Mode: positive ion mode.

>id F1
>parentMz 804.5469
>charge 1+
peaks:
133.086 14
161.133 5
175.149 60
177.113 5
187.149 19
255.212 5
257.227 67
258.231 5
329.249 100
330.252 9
By mass alone: 161.133 C12H17+, 133.086 C6H13O3+. No confident formula. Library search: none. Eluted at 7.1 min.

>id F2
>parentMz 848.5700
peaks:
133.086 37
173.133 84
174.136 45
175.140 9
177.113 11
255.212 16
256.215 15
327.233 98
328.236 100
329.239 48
By mass alone: 173.133 C13H17+, 133.086 C6H13O3+. Often a marker: 133.086 (polyethylene glycol unit); isomers are possible. No confident formula. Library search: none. Eluted at 6.2 min.

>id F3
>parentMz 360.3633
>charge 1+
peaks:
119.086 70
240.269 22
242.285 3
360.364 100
Tentatively (4-ethylphenyl)methyl-dimethyl-tetradecylazanium, CCCCCCCCCCCCCC[N+](C)(C)Cc1ccc(CC)cc1 or a related isomer (C25H46N, [M]+). Class: Benzene and substituted derivatives. Eluted at 8.4 min.
Candidates for C25H46N [M]+, with the chance of each: (4-ethylphenyl)methyl-dimethyl-tetradecylazanium, CCCCCCCCCCCCCC[N+](C)(C)Cc1ccc(CC)cc1 (62%); not listed (38%)
Peak assignments: 119.086: C9H11+; 240.269: C16H34N+; 242.285: C16H36N+; 360.364: C25H46N+ (precursor)

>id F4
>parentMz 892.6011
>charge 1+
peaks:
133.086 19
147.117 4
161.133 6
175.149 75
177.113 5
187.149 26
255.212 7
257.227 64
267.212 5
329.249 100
By mass alone: 161.133 C12H17+, 133.086 C6H13O3+. Often a marker: 133.086 (polyethylene glycol unit); isomers are possible. No confident formula. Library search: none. Eluted at 6.9 min.

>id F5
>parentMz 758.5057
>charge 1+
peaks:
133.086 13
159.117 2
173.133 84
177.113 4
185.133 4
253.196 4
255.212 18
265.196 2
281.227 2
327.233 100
Ranked ion formulas (unconfirmed): C40H72NO12+ 0.74. Top candidate: [M+H]+ of C40H71NO12. Under C40H72NO12+: fragment formulas: 327.233 C22H31O2+, 255.212 C19H27+, 185.133 C14H17+, 173.133 C13H17+, 133.086 C6H13O3+. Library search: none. Eluted at 6.3 min.

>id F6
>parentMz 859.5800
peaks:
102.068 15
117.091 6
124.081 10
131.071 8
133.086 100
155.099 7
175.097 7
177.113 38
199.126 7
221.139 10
By mass alone: 133.086 C6H13O3+, 131.071 C6H11O3+, 117.091 C6H13O2+. Often a marker: 133.086 (polyethylene glycol unit); isomers are possible. No confident formula. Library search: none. Eluted at 5.6 min.

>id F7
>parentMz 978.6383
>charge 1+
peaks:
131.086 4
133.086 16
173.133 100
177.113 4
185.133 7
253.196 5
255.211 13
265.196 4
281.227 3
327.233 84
By mass alone: 173.133 C13H17+, 133.086 C6H13O3+. Often a marker: 133.086 (polyethylene glycol unit); isomers are possible. No confident formula. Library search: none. Eluted at 6.0 min.

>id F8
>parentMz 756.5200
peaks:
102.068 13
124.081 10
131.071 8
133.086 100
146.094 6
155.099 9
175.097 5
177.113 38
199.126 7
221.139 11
By mass alone: 133.086 C6H13O3+, 131.071 C6H11O3+. Often a marker: 133.086 (polyethylene glycol unit); isomers are possible. No confident formula. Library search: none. Eluted at 6.3 min.

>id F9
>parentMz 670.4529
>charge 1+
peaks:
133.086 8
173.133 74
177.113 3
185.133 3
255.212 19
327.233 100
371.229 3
Ranked ion formulas (unconfirmed): C36H64NO10+ 0.81. Under C36H64NO10+: fragments: 327.233 C22H31O2+, 255.212 C19H27+, 173.133 C13H17+. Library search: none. Eluted at 6.5 min.

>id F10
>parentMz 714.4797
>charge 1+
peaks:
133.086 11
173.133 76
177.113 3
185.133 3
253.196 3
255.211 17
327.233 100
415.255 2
Ranked ion formulas (unconfirmed): C38H68NO11+ 0.75. Under C38H68NO11+: fragment formulas: 327.233 C22H31O2+, 255.211 C19H27+, 173.133 C13H17+. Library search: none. Eluted at 6.4 min.

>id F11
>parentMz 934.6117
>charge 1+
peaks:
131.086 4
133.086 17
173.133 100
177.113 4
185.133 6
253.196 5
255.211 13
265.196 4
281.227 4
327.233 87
By mass alone: 173.133 C13H17+, 133.086 C6H13O3+. Often a marker: 133.086 (polyethylene glycol unit); isomers are possible. No confident formula. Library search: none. Eluted at 6.0 min.

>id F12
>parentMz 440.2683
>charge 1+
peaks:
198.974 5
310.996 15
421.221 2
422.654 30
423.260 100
The ion is C20H42NO7S+. This scan alone may not settle the call. Much of the strong signal is not assigned to this ion. Eluted at 5.4 min.

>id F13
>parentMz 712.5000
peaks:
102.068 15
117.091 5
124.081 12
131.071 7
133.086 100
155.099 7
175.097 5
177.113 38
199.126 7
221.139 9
By mass alone: 133.086 C6H13O3+, 131.071 C6H11O3+. Often a marker: 133.086 (polyethylene glycol unit); isomers are possible. No confident formula. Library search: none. Eluted at 6.4 min.

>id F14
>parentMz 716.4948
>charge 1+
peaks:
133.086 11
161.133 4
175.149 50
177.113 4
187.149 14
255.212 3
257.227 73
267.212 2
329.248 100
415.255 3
Ion C38H70NO11+, likely [M+NH4]+ of C38H66O11; structure open. Eluted at 7.3 min.
Candidates for C38H66O11 [M+NH4]+, with the chance of each: CC(C)C1=CC2=CCC3C(C)(C(=O)OCCOCCOCCOCCOCCOCCOCCOCCOCCO)CCCC3(C)C2CC1 (in silico) (17%); not listed (83%)
Peak assignments: 175.149: C13H19+; 187.149: C14H19+; 257.227: C19H29+; 329.248: C22H33O2+

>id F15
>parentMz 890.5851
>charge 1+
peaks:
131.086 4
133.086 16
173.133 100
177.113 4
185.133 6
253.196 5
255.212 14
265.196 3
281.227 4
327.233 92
By mass alone: 173.133 C13H17+, 133.086 C6H13O3+. Often a marker: 133.086 (polyethylene glycol unit); isomers are possible. No confident formula. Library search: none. Eluted at 6.1 min.

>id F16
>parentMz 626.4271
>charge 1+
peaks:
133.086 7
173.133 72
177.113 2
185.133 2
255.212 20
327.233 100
Ranked ion formulas (unconfirmed): C34H60NO9+ 0.81. Under C34H60NO9+: fragment formulas: 327.233 C22H31O2+, 255.212 C19H27+, 173.133 C13H17+. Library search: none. Eluted at 6.6 min.

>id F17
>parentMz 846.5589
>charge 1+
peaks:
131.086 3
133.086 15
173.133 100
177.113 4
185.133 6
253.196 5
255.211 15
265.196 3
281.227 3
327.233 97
By mass alone: 173.133 C13H17+, 133.086 C6H13O3+. No confident formula. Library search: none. Eluted at 6.2 min.

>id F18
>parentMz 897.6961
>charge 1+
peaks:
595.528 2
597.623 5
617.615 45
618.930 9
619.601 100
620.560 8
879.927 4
Ion C57H94NaO6+, likely [M+Na]+ of C57H94O6; structure open. Class: Glycerolipids. This scan alone may not settle the call. Eluted at 26.0 min.

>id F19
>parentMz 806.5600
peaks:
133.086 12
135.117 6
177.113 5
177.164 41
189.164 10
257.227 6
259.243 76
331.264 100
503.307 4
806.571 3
By mass alone: 135.117 C10H15+, 133.086 C6H13O3+. No confident formula. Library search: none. Eluted at 7.9 min.

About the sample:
Organism or sample type: Homo sapiens
Mass spectrometer: LTQ Velos ETD
Method: LC-MS/MS lipidomics, positive mode
Material: blood plasma
Dataset: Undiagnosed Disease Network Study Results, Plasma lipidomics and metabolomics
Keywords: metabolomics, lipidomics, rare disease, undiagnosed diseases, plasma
